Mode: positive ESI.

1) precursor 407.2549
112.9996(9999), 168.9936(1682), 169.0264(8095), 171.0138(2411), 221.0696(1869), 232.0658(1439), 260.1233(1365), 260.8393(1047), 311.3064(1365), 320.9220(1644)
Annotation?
C20H40O6P+; most likely C20H39O6P as [M+H]+. No structure assigned. A better scan would help confirm this. Retention 394 s.
Peak formulas, by exact mass: 169.0264 = C4H10O5P+; 112.9996 = CH6O4P+
Chance of each structure: CCCCCCCCCCCCCCCC(=O)OCC1COP(=O)(OC)O1 as [M+H]+ (in silico), p=11%; CCCCCCCCCCCCCCCC(=O)OCC(O)COP(=O)(O)OC as [M+H-H2O]+, p=6%; not listed, p=83%

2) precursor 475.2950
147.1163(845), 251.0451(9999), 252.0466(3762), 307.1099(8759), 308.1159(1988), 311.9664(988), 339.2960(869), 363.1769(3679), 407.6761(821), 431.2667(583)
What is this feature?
C28H44O4P+; most likely C28H43O4P as [M+H]+. No structure assigned. Retention 430 s.
Peak formulas, by exact mass: 307.1099 = C16H20O4P+; 251.0451 = C12H12O4P+; 147.1163 = C11H15+
Chance of each structure for C28H43O4P [M+H]+: bis(2,4-ditert-butylphenyl) hydrogen phosphate, CC(C)(C)c1ccc(OP(=O)(O)Oc2ccc(C(C)(C)C)cc2C(C)(C)C)c(C(C)(C)C)c1, p=30%; bis(2,6-ditert-butylphenyl) hydrogen phosphate, CC(C)(C)c1cccc(C(C)(C)C)c1OP(=O)(O)Oc1c(C(C)(C)C)cccc1C(C)(C)C, p=7%; CC(C)(C)CC(C)(C)c1ccc(OP(=O)(O)Oc2ccc(C(C)(C)CC(C)(C)C)cc2)cc1, p=4%; bis(3,5-ditert-butylphenyl) hydrogen phosphate, CC(C)(C)c1cc(OP(=O)(O)Oc2cc(C(C)(C)C)cc(C(C)(C)C)c2)cc(C(C)(C)C)c1, p=3%; not listed, p=56%

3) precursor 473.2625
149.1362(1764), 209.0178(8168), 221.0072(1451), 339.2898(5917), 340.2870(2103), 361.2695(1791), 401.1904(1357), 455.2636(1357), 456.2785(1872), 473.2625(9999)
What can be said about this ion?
Ion formula probably C22H43NaO7P+. Class: Glycerophospholipids. Retention 403 s.
Peak formulas, by exact mass: 473.2625 = C22H43NaO7P+ (precursor); 361.2695 = C21H38NaO3+; 209.0178 = C4H11NaO6P+
Chance of each structure for C22H43O7P [M+Na]+: CCCCCCCCC=CCCCCCCCC(=O)OCC(O)COP(=O)(O)OC, p=38%; (2-methoxy-3-phosphonooxypropyl) (Z)-octadec-9-enoate, CCCCCCCCC=CCCCCCCCC(=O)OCC(COP(=O)(O)O)OC, p=11%; not listed, p=51%

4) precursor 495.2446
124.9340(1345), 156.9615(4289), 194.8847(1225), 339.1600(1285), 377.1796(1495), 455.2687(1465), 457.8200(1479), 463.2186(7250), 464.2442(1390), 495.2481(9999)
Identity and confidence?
Precursor loses CH4O to 463.2186. No formula scored well. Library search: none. Retention 403 s.

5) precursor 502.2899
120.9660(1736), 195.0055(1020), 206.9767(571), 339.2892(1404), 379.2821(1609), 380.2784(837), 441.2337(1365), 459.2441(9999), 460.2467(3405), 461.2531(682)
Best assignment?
The ion is C23H46NNaO7P+. Retention 366 s.

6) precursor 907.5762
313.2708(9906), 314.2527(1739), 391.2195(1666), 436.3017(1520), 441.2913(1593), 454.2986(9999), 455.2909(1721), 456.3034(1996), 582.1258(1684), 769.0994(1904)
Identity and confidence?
The ion is C42H89N2O14P2+. A better scan would help confirm this. Retention 360 s.

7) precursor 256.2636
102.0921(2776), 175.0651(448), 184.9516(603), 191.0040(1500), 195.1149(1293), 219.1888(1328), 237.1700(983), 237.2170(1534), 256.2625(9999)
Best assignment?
Ion formula probably C16H34NO+. Retention 430 s.

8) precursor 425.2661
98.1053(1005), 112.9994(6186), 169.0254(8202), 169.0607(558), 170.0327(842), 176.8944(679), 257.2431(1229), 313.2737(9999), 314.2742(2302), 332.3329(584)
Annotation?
C20H42O7P+; most likely C20H41O7P as [M+H]+. No structure assigned. Retention 395 s.
Peak formulas, by exact mass: 313.2737 = C19H37O3+; 169.0254 = C4H10O5P+; 112.9994 = CH6O4P+
Chance of each structure for C20H41O7P [M+H]+: CCCCCCCCCCCCCCCC(=O)OCC(O)COP(=O)(O)OC, p=48%; not listed, p=52%

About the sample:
Organism or sample type: Vibrio mediterranei and Vibrio coralliilyticus
Mass spectrometer: maXis
Material: bacterial culture
Treatment: coculture
Method: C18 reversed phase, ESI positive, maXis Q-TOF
Setting: 20 °C
Data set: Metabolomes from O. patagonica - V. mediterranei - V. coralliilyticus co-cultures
Keywords: Coral, vibrio, Coral bleaching
